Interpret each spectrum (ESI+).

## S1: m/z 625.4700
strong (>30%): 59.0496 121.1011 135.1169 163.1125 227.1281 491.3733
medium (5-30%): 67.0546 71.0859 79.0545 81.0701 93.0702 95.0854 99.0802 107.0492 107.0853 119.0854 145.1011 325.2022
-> Ion C36H65O8+, likely [M+H]+ of C36H64O8; structure open. This ion alone may not settle the call. Elutes at 553 s.
Assigned peaks: 59.0496 C3H7O+; 67.0546 C5H7+; 71.0859 C5H11+; 79.0545 C6H7+; 81.0701 C6H9+; 93.0702 C7H9+; 95.0854 C7H11+; 99.0802 C6H11O+; 107.0492 C7H7O+; 107.0853 C8H11+; 119.0854 C9H11+; 121.1011 C9H13+; 135.1169 C10H15+; 145.1011 C11H13+; 163.1125 C11H15O+; 227.1281 C12H19O4+; 325.2022 C18H29O5+; 491.3733 C30H51O5+ loss of C6H14O3

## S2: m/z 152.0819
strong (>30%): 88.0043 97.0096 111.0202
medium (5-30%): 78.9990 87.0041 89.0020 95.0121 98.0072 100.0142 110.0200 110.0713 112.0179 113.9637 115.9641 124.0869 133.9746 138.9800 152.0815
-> Tentative composition C7H10N3O+. This scan alone may not settle the call. Much of the strong signal is not assigned to this ion. Elutes at 553 s.

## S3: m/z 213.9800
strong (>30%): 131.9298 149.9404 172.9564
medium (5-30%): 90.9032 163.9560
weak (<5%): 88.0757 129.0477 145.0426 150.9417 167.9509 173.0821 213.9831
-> Likely inorganic or metal-containing ion. Elutes at 554 s.

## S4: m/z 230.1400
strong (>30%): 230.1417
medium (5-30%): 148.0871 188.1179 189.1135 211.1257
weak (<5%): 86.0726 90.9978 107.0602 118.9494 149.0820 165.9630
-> By mass alone: 148.0871 C8H10N3+, 107.0602 C6H7N2+. Elutes at 554 s.

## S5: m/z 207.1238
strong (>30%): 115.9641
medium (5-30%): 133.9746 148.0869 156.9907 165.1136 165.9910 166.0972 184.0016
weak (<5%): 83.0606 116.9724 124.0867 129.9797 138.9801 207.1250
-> Composition C10H15N4O+; not identified further. This ion alone may not settle the call. Much of the strong signal is not assigned to this ion. Elutes at 555 s.

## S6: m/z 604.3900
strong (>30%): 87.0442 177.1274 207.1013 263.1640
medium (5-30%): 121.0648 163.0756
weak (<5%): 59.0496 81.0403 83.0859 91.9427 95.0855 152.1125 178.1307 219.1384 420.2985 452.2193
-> By mass alone: 121.0648 C8H9O+, 87.0442 C4H7O2+. Elutes at 555 s.

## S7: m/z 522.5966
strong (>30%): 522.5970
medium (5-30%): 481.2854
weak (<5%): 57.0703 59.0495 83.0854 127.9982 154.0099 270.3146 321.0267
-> Tentative composition C36H76N+. Elutes at 555 s.

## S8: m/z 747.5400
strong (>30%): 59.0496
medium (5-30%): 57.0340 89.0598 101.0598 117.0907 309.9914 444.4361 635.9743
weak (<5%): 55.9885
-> By mass alone: 101.0598 C5H9O2+, 89.0598 C4H9O2+, 59.0496 C3H7O+, 57.0340 C3H5O+. Elutes at 556 s.

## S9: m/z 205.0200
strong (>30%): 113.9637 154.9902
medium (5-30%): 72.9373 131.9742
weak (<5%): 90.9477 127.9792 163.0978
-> Likely inorganic or metal-containing ion. Elutes at 557 s.

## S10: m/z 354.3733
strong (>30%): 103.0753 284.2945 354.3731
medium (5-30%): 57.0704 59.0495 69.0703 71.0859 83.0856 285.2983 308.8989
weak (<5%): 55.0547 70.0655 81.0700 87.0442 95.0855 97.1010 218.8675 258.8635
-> [M+H]+ of C23H47NO; a weak lead is N-(3-methylbutyl)octadecanamide, CCCCCCCCCCCCCCCCCC(=O)NCCC(C)C or something close to it. Elutes at 557 s.
Ranked candidates for C23H47NO [M+H]+: N-(3-methylbutyl)octadecanamide, CCCCCCCCCCCCCCCCCC(=O)NCCC(C)C (0.11); CCCCCCCCCCCCCCCCCC(=O)NCC(C)CC (in silico) (0.04); none of these (0.85)
Assigned peaks: 57.0704 C4H9+; 59.0495 C3H7O+; 69.0703 C5H9+; 71.0859 C5H11+; 81.0700 C6H9+; 83.0856 C6H11+; 97.1010 C7H13+; 284.2945 C18H38NO+ loss of C5H10; 354.3731 C23H48NO+ precursor

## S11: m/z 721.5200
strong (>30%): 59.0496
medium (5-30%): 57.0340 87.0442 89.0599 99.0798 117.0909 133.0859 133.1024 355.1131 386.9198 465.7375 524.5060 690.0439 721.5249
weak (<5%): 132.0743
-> By mass alone: 133.0859 C6H13O3+, 117.0909 C6H13O2+, 89.0599 C4H9O2+, 87.0442 C4H7O2+, 59.0496 C3H7O+, 57.0340 C3H5O+. Candidate ion formulas, none certain: C37H73N2O11+ 0.40. Elutes at 559 s.

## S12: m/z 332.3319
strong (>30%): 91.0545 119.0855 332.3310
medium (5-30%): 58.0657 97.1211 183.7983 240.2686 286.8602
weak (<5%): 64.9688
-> Tentative composition C23H42N+. Elutes at 559 s.
Ranked candidates for C23H42N [M]+: dodecyl-[(4-ethylphenyl)methyl]-dimethylazanium, CCCCCCCCCCCC[N+](C)(C)Cc1ccc(CC)cc1 (0.27); Benzyl-dimethyl-tetradecylammonium, CCCCCCCCCCCCCC[N+](C)(C)Cc1ccccc1 (0.08); dodecyl-dimethyl-(1-phenylpropan-2-yl)azanium, CCCCCCCCCCCC[N+](C)(C)C(C)Cc1ccccc1 (0.06); none of these (0.59)
Assigned peaks: 58.0657 C3H8N+; 91.0545 C7H7+; 119.0855 C9H11+; 240.2686 C16H34N+ loss of C7H8; 332.3310 C23H42N+ precursor

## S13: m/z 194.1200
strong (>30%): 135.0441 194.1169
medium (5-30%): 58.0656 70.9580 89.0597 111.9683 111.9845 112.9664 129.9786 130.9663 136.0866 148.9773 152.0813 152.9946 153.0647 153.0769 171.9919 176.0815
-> Ion C11H16NO2+, likely [M+H]+ of C11H15NO2; structure open. Elutes at 559 s.

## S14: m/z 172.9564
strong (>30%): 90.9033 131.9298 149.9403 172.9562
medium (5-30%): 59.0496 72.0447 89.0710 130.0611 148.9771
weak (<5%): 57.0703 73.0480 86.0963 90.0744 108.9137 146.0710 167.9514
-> Likely inorganic or metal-containing ion. Elutes at 559 s.

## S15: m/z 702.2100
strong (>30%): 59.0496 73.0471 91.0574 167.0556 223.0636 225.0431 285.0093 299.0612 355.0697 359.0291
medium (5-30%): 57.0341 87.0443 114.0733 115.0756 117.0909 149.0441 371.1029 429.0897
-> Likely siloxane background ion. Elutes at 560 s.

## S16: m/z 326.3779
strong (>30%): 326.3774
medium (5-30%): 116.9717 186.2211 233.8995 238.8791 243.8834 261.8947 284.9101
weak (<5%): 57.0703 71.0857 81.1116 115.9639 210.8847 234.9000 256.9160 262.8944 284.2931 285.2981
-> Tentative composition C22H48N+. Elutes at 561 s.

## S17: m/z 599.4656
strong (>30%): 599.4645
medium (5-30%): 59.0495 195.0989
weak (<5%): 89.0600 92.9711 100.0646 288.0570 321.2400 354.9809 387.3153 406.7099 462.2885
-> By mass alone: 89.0600 C4H9O2+, 59.0495 C3H7O+. Often a marker: 89.0600 (polyethylene glycol unit); isomers are possible. Elutes at 561 s.

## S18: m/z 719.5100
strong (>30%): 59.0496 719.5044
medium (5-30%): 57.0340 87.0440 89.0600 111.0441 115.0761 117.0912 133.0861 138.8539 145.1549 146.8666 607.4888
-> Candidate ion formulas, none certain: C42H71O9+ 0.70. The first would be C42H70O9 as [M+H]+. If C42H71O9+: fragment formulas: 117.0912 C6H13O2+, 115.0761 C6H11O2+, 111.0441 C6H7O2+, 87.0440 C4H7O2+, 59.0496 C3H7O+, 57.0340 C3H5O+. Elutes at 563 s.

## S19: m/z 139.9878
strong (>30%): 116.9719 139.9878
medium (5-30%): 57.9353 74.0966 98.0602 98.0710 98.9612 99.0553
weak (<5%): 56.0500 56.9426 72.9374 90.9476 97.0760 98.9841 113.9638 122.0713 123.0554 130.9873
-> Reads as nickel adduct ion (NiC4H6N2+). Elutes at 564 s.

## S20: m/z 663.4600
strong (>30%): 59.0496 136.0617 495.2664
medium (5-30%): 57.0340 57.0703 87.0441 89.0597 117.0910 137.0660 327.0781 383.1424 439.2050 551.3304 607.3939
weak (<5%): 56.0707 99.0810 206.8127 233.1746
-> By mass alone: 136.0617 C5H6N5+, 117.0910 C6H13O2+, 89.0597 C4H9O2+, 87.0441 C4H7O2+, 59.0496 C3H7O+, 57.0703 C4H9+, 57.0340 C3H5O+. Often a marker: 136.0617 (protonated adenine); isomers are possible. Elutes at 565 s.

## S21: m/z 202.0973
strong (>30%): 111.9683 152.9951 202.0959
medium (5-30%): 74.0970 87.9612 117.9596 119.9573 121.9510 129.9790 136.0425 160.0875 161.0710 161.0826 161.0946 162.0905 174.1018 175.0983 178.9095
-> Neutral losses: CO to 174.1018, C2H2O to 160.0875. By mass alone: 174.1018 C10H12N3+. Elutes at 565 s.

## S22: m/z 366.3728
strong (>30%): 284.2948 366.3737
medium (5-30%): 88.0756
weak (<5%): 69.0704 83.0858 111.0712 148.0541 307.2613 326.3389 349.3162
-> Likely N-cyclohexyloctadecanamide, CCCCCCCCCCCCCCCCCC(=O)NC1CCCCC1 or a close isomer (C24H47NO, [M+H]+). Elutes at 565 s.
Ranked candidates for C24H47NO [M+H]+: N-cyclohexyloctadecanamide, CCCCCCCCCCCCCCCCCC(=O)NC1CCCCC1 (0.75); none of these (0.25)
Assigned peaks: 69.0704 C5H9+; 83.0858 C6H11+; 88.0756 C4H10NO+; 284.2948 C18H38NO+ loss of C6H10; 366.3737 C24H48NO+ precursor

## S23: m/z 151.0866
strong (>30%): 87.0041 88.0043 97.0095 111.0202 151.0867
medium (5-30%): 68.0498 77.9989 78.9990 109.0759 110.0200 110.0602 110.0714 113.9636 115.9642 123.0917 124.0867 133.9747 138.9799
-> Tentative composition C8H11N2O+. Much of the strong signal is not assigned to this ion. Elutes at 566 s.

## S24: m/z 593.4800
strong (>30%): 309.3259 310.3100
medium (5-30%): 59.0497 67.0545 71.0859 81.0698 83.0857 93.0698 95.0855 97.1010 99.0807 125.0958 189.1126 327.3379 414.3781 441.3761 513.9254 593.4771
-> By mass alone: 99.0807 C6H11O+, 97.1010 C7H13+, 95.0855 C7H11+, 93.0698 C7H9+, 83.0857 C6H11+, 81.0698 C6H9+, 71.0859 C5H11+, 67.0545 C5H7+, 59.0497 C3H7O+. Elutes at 567 s.

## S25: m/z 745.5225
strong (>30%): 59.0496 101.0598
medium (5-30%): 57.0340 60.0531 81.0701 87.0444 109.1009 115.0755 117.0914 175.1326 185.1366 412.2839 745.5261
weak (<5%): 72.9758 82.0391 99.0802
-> By mass alone: 117.0914 C6H13O2+, 115.0755 C6H11O2+, 109.1009 C8H13+, 101.0598 C5H9O2+, 87.0444 C4H7O2+, 81.0701 C6H9+, 59.0496 C3H7O+, 57.0340 C3H5O+. Candidate ion formulas, none certain: C42H74NaO9+ 0.23; C44H73O9+ 0.19. Elutes at 567 s.

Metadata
Species: Mus musculus
Acquired on: Q Exactive
Material: serum
Extract: methanol-water (4:1)
Strain: C57BL/6N
Health: healthy
Method: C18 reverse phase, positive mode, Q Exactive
Treatment: control (no sleep deprivation)
Study: ONR Primary - plasma
